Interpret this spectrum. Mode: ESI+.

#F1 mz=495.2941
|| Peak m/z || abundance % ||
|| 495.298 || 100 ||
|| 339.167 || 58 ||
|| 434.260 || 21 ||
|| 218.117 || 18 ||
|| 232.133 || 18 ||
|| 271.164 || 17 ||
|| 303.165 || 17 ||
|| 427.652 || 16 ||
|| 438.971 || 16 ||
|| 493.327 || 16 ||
Unassigned. RT 3.4 min.

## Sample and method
Organism or sample type: Homo sapiens
Instrument: impact
Preparation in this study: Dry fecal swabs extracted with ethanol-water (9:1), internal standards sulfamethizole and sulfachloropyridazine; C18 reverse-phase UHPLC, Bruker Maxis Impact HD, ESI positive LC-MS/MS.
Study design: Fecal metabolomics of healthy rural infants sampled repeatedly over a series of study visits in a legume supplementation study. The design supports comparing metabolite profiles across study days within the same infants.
Extract: ethanol-water (9:1)
Material: feces
Clinical group: healthy
Method: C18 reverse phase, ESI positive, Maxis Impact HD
Time: day 6
Dataset: Malawi Legume Study
Tags: Stool, metabolomics
Repository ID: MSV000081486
